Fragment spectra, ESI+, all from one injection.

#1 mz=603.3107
LARGE (over 33%): 244.1293 [C10H18N3O4+] | MEDIUM (8 to 33%): 147.0757 [C5H11N2O3+]	169.1315	197.1292 [C10H17N2O2+]	227.1010	245.1324 | SMALL (up to 8%): 70.0666 [C4H8N+]	233.1263	261.1216	407.1943	504.2587	603.3160 [precursor]
ID: [M+H]+ of C29H42N6O8; probably CC(C)C(N)C(=O)N1CCCC1C(=O)NC(Cc1ccc(O)cc1)C(=O)N1CCCC1C(=O)NC(CCC(N)=O)C(=O)O or a near isomer. Class: Polypeptides. This scan alone may not settle the call. RT = 122 s.
Candidates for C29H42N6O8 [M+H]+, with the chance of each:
CC(C)C(N)C(=O)N1CCCC1C(=O)NC(Cc1ccc(O)cc1)C(=O)N1CCCC1C(=O)NC(CCC(N)=O)C(=O)O (0.73)
not listed (0.27)

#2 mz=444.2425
LARGE (over 33%): 147.0759 [C5H11N2O3+]	244.1284 [C10H18N3O4+]	245.1300 | MEDIUM (8 to 33%): 122.0617 [C7H8NO+]	173.1314 [C13H17+]	185.1647 [C10H21N2O+]	227.1022 [C10H15N2O4+]	230.1039	231.0904	263.1098 [C11H19O7+]	268.0974 [C16H14NO3+] | SMALL (up to 8%): 72.0811 [C4H10N+]	84.0852	128.1063 [C7H14NO+]	130.0512 [C5H8NO3+]	148.0718 [C4H10N3O3+]	166.0594 [C7H8N3O2+]	169.0627	187.0720 [C7H11N2O4+]	197.1344 [C15H17+]	212.1026 [C9H14N3O3+]	213.0916 [C14H13O2+]	224.0464	233.0636 [C9H13O7+]	243.1313	246.1177 [C8H16N5O4+]	257.0053	281.1311	297.1272	312.0951	316.0993	323.1302	328.1453	337.7873	338.1506	339.1711
ID: Likely formula C19H33N5O7 ([M+H]+, ion C19H34N5O7+). This scan alone may not settle the call. RT = 112 s.
Candidates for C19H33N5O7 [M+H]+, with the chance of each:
CC(C)C(NC(=O)C(N)C(C)O)C(=O)N1CCCC1C(=O)NC(CCC(N)=O)C(=O)O (in silico) (0.06)
CCC(C)C(NC(=O)C(N)CO)C(=O)N1CCCC1C(=O)NC(CCC(N)=O)C(=O)O (in silico) (0.04)
not listed (0.90)

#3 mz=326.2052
LARGE (over 33%): 213.1232 [C10H17N2O3+] | MEDIUM (8 to 33%): 70.0636 [C4H8N+]	86.0962 [C5H12N+]	116.0742	118.0742	127.0915	160.0212	165.0676 [C8H9N2O2+]	166.0600 [C7H8N3O2+]	181.0540	202.1054 [C9H16NO4+]	205.9658	209.1062 [C14H13N2+]	227.1011 [C10H15N2O4+ (C6H13N lost)]	229.1517	253.1276	271.1020	295.1975	321.1864 | SMALL (up to 8%): 214.1283
ID: Likely formula C16H27N3O4 ([M+H]+, ion C16H28N3O4+). Class: Polypeptides. This scan alone may not settle the call. RT = 59 s.
Candidates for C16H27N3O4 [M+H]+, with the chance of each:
Ile-Pro-Pro, CCC(C)C(N)C(=O)N1CCCC1C(=O)N1CCCC1C(=O)O (0.28)
Leu-Pro-Pro, CC(C)CC(N)C(=O)N1CCCC1C(=O)N1CCCC1C(=O)O (0.24)
not listed (0.48)

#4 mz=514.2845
LARGE (over 33%): 155.0812 [C7H11N2O2+]	284.1236 [C12H18N3O5+]	415.2174 [C18H31N4O7+ (C5H9NO lost)] | MEDIUM (8 to 33%): 70.0687	132.1053	159.0853	169.1350 [C9H17N2O+]	187.0723 [C7H11N2O4+]	188.0703 [C11H10NO2+]	197.1298 [C10H17N2O2+]	229.1459	243.1419	244.1359 [C15H18NO2+]	254.1533 [C17H20NO+]	256.1233 [C6H18N5O6+]	302.1455 [C11H20N5O5+]	318.1647	355.1925	383.2003	416.2158 | SMALL (up to 8%): 102.0563 [C4H8NO2+]	127.0854 [C6H11N2O+]	141.0682 [C11H9+]	170.1451	186.0974 [C6H12N5O2+]	209.0970 [C15H13O+]	213.0907 [C14H13O2+]	245.1295	261.1421 [C11H21N2O5+]	277.7224	285.1233	286.1345 [C7H20N5O7+]	300.1532	397.2090 [C18H29N4O6+]	398.2163	514.2905 [precursor]
ID: Ion formula probably C23H40N5O8+. This scan alone may not settle the call. RT = 130 s

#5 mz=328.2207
LARGE (over 33%): 215.1399 [C10H19N2O3+] | MEDIUM (8 to 33%): 70.0689	169.1325 [C9H17N2O+]	181.0968 [C9H13N2O2+]	183.1517	213.1324	216.1442	229.1541 [C11H21N2O3+ (C5H9NO lost)] | SMALL (up to 8%): 72.0813 [C4H10N+]	86.0994	98.0589 [C5H8NO+]	102.0562 [C4H8NO2+]	116.0742	123.0923 [C7H11N2+]	139.0890	146.0539	166.0763	167.0635	167.1624	170.1491	172.0433	184.1114 [C13H14N+]	187.0812	188.0677 [C6H10N3O4+]	208.1027	222.0955	226.1181 [C10H16N3O3+]	230.1519	231.1630	240.1057	321.2011	325.9905
ID: Likely formula C16H29N3O4 ([M+H]+, ion C16H30N3O4+). This scan alone may not settle the call. RT = 128 s.
Candidates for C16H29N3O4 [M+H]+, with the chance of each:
Ile-Pro-Val, CCC(C)C(N)C(=O)N1CCCC1C(=O)NC(C(=O)O)C(C)C (0.14)
CCC(C)C(NC(=O)C1CCCN1C(=O)C(N)C(C)C)C(=O)O (0.05)
not listed (0.81)

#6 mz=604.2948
LARGE (over 33%): 136.0750 [C8H10NO+]	169.1318	227.1036 [C10H15N2O4+]	261.1242	326.1723	489.2287 | MEDIUM (8 to 33%): 116.0702 [C5H10NO2+]	152.0753	184.0768 [C12H10NO+]	197.1272 [C10H17N2O2+]	198.1288	229.1148 [C5H17N4O6+]	233.1249 [C8H17N4O4+]	244.1232 [C5H18N5O6+]	245.1147	262.1225 [C18H16NO+]	293.1092	314.1790	327.1682	360.1905	361.1836	441.2254	461.2378 [C23H33N4O6+]	488.2666	604.2974 [precursor] | SMALL (up to 8%): 70.0718	117.0744	137.0816	296.1288 [C18H18NO3+]	308.1427	342.1690	372.1734	407.1729	411.1699	423.2132	490.2369 [C28H32N3O5+]
ID: Likely formula C29H41N5O9 ([M+H]+, ion C29H42N5O9+). This scan alone may not settle the call. RT = 136 s.
Candidates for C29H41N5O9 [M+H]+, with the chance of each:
beta-casochemotide-1, CC(C)C(NC(=O)C1CCCN1C(=O)C(N)Cc1ccc(O)cc1)C(=O)NC(CCC(=O)O)C(=O)N1CCCC1C(=O)O (0.43)
not listed (0.57)

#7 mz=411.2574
LARGE (over 33%): 213.1228 [C10H17N2O3+] | MEDIUM (8 to 33%): 70.0671	116.0730	171.1481 [C9H19N2O+]	214.1297 | SMALL (up to 8%): 244.1322
ID: Ion formula probably C20H35N4O5+. This scan alone may not settle the call. RT = 115 s.
Candidates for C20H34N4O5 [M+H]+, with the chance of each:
CC(C)C(N)C(=O)NC(C(=O)N1CCCC1C(=O)N1CCCC1C(=O)O)C(C)C (0.31)
not listed (0.69)

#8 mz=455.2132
LARGE (over 33%): 215.1389 [C10H19N2O3+] | MEDIUM (8 to 33%): 185.1554 [C11H21O2+]	211.1385 [C6H19N4O4+]	213.0819 [C4H13N4O6+]	225.1166	245.1179 [C15H17O3+] | SMALL (up to 8%): 70.0663 [C4H8N+]	86.1020	110.0628	111.0748	118.0878 [C5H12NO2+]	129.1112	156.0147 [C2H6NO7+]	161.0546 [C5H9N2O4+]	193.0475	195.0752 [C9H11N2O3+]	216.1377 [C14H18NO+]	226.1219	228.1296	244.1401	254.0914	255.1085	261.1094	269.1215	272.1204	300.1346	308.1606 [C15H22N3O4+]	328.1342	333.0249	338.1158 [C18H16N3O4+]	340.0760 [C13H14N3O8+]	385.4094	415.2996	421.1002	423.6548	443.1336
ID: Likely formula C20H30N4O8 ([M+H]+, ion C20H31N4O8+). This scan alone may not settle the call. RT = 120 s.
Candidates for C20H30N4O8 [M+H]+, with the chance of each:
CC(C)C(NC(=O)C1CCCN1C(=O)C(CCC(=O)O)NC(=O)C1CCC(=O)N1)C(=O)O (in silico) (0.13)
not listed (0.87)

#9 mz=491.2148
LARGE (over 33%): 171.0775 [C7H11N2O3+]	182.0460	217.1313	229.1538 [C11H21N2O3+]	244.1305 | MEDIUM (8 to 33%): 70.0641 [C4H8N+]	101.0283	120.0810 [C8H10N+]	121.0848 [C5H13O3+]	125.1156	154.0463	157.0752 [C10H9N2+]	159.0787	164.0324	168.0862 [C5H14NO5+]	183.0486	199.0715 [C8H11N2O4+]	215.1397 [C10H19N2O3+]	218.1347	220.0855 [C14H10N3+]	221.0633	230.1459	231.1198 [C15H19S+]	245.1220	247.1287	248.0414	255.0980	261.1118	262.1213	268.1236	296.1172 [C11H22NO6S+]	338.1271	341.1825	343.1907	349.1512 [C13H25N4O5S+]	451.1393
ID: Likely formula C20H34N4O8S ([M+H]+, ion C20H35N4O8S+). Class: Polypeptides. This scan alone may not settle the call. RT = 113 s

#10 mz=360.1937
LARGE (over 33%): 229.1549 [C11H21N2O3+] | MEDIUM (8 to 33%): 70.0663 [C4H8N+]	104.0555	183.1510 [C10H19N2O+]	230.1522 | SMALL (up to 8%): 181.0989	312.1942
ID: Likely formula C16H29N3O4S ([M+H]+, ion C16H30N3O4S+). RT = 136 s.
Candidates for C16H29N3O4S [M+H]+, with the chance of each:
Met-Pro-Ile, CCC(C)C(NC(=O)C1CCCN1C(=O)C(N)CCSC)C(=O)O (0.26)
Met-Pro-Leu, CSCCC(N)C(=O)N1CCCC1C(=O)NC(CC(C)C)C(=O)O (0.21)
not listed (0.53)

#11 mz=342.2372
LARGE (over 33%): 229.1529 [C11H21N2O3+] | MEDIUM (8 to 33%): 70.0687	230.1522	286.1123 | SMALL (up to 8%): 71.0729	86.1001	120.0649 [C4H10NO3+]	140.1432 [C9H18N+]	153.0671 [C7H9N2O2+]	181.0965 [C9H13N2O2+]	183.0748 [C8H11N2O3+]	183.1447	184.1544	187.0722 [C7H11N2O4+]	192.0569	193.1449 [C9H21O4+]	197.1286 [C10H17N2O2+]	203.1121	211.0922	213.0880 [C9H13N2O4+]	222.1046	226.1602 [C16H20N+]	232.1328 [C14H18NO2+]	253.0764	289.1067	297.1385	317.1810
ID: [M+H]+ of C17H31N3O4; a weak lead is diprotin A, CCC(C)C(N)C(=O)N1CCCC1C(=O)NC(C(=O)O)C(C)CC or something close to it. RT = 138 s.
Candidates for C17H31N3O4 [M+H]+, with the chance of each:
diprotin A, CCC(C)C(N)C(=O)N1CCCC1C(=O)NC(C(=O)O)C(C)CC (0.32)
Ile-Pro-Leu, CCC(C)C(N)C(=O)N1CCCC1C(=O)NC(CC(C)C)C(=O)O (0.10)
Leu-Pro-Ile, CCC(C)C(NC(=O)C1CCCN1C(=O)C(N)CC(C)C)C(=O)O (0.03)
not listed (0.55)

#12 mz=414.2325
LARGE (over 33%): 147.0782	244.1299 [C10H18N3O4+] | MEDIUM (8 to 33%): 70.0664 [C4H8N+]	86.0971 [C5H12N+]	130.0517	143.1191 [C7H15N2O+]	213.1238 [C10H17N2O3+] | SMALL (up to 8%): 153.1068	168.0784	197.1342 [C15H17+]	198.1199	203.1033 [C8H15N2O4+]	227.0993 [C5H15N4O6+]	245.1251 [C9H17N4O4+]	246.1326
ID: Ion formula probably C18H32N5O6+. This scan alone may not settle the call. RT = 109 s

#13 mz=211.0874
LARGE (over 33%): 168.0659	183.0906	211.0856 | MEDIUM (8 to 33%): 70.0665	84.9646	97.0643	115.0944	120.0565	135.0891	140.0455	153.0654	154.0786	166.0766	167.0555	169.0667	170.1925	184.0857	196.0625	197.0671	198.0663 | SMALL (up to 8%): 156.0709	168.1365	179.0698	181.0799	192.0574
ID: Likely formula C13H10N2O ([M+H]+, ion C13H11N2O+). RT = 97 s

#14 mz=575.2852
LARGE (over 33%): 120.0823 [C8H10N+]	217.1348 [C13H17N2O+]	226.1191 [C10H16N3O3+]	244.1309	331.1544	428.2134	429.2194	447.2523 | MEDIUM (8 to 33%): 70.0665 [C4H8N+]	99.0651	126.0566 [C6H8NO2+]	138.0536	167.0883	211.1390 [C6H19N4O4+]	216.0967 [C8H14N3O4+]	218.1302	227.1062	234.1069 [C8H16N3O5+]	245.1273 [C14H17N2O2+]	246.0685	246.1421 [C10H20N3O4+]	251.1406	267.1170	273.0681	285.1219	304.1967 [C12H26N5O4+]	307.1326	309.0906	313.1494	314.1282	346.1337 [C12H20N5O7+]	350.1998	439.6527	448.2617	507.6678	530.2995
ID: [M+H]+ of C27H38N6O8; a weak lead is NC(=O)CCC(NC(=O)C1CCCN1C(=O)C1CCCN1C(=O)C(N)Cc1ccccc1)C(=O)NC(CO)C(=O)O or something close to it. Class: Polypeptides. This scan alone may not settle the call. RT = 131 s.
Candidates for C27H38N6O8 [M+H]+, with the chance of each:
NC(=O)CCC(NC(=O)C1CCCN1C(=O)C1CCCN1C(=O)C(N)Cc1ccccc1)C(=O)NC(CO)C(=O)O (0.69)
not listed (0.31)

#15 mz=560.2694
LARGE (over 33%): 169.0954	245.1129 [C10H17N2O5+] | MEDIUM (8 to 33%): 120.0820 [C8H10N+]	141.1013 [C7H13N2O+]	217.1317	246.1127 [C14H16NO3+]	316.1643	392.1810 | SMALL (up to 8%): 298.1548 [C17H20N3O2+]	560.2695 [precursor]
ID: [M+H]+ of C27H37N5O8; probably CC(N)C(=O)N1CCCC1C(=O)NC(Cc1ccccc1)C(=O)N1CCCC1C(=O)NC(CCC(=O)O)C(=O)O or a near isomer. Class: Polypeptides. RT = 136 s.
Candidates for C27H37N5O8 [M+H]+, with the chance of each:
CC(N)C(=O)N1CCCC1C(=O)NC(Cc1ccccc1)C(=O)N1CCCC1C(=O)NC(CCC(=O)O)C(=O)O (0.76)
not listed (0.24)

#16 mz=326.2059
LARGE (over 33%): 229.1537 [C11H21N2O3+ (C5H7NO lost)] | MEDIUM (8 to 33%): 70.0659 [C4H8N+]	84.0447 [C4H6NO+]	86.0988	103.0504 [C3H7N2O2+]	114.0915 [C6H12NO+]	116.0744	118.0744	146.0218	172.0455	181.0960 [C9H13N2O2+]	183.1485 [C10H19N2O+]	190.0337	191.0871	194.9748	199.1080 [C9H15N2O3+]	208.1024	209.0965	213.1192	214.1229 [C14H16NO+]	215.1364	226.1227 [C15H16NO+]	253.0336	272.1529	276.1709 [C15H22N3O2+ (CH6O2 lost)]	277.1601	309.1920	321.1869 | SMALL (up to 8%): 70.0133	157.0973 [C7H13N2O2+]	184.1464	197.1257	207.0986	211.0559	211.1348 [C12H19O3+]	306.1843
ID: Ion formula probably C16H28N3O4+. This scan alone may not settle the call. RT = 124 s.
Candidates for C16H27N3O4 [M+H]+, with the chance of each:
Ile-Pro-Pro, CCC(C)C(N)C(=O)N1CCCC1C(=O)N1CCCC1C(=O)O (0.22)
Leu-Pro-Pro, CC(C)CC(N)C(=O)N1CCCC1C(=O)N1CCCC1C(=O)O (0.22)
not listed (0.56)

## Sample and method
Source: Pseudomonas aeruginosa
MS platform: microTOF LC
Study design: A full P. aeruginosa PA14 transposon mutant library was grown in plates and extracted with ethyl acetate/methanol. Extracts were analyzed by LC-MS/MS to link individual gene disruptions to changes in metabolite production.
Strain: PA14
Extract: ethyl acetate/methanol
Genotype: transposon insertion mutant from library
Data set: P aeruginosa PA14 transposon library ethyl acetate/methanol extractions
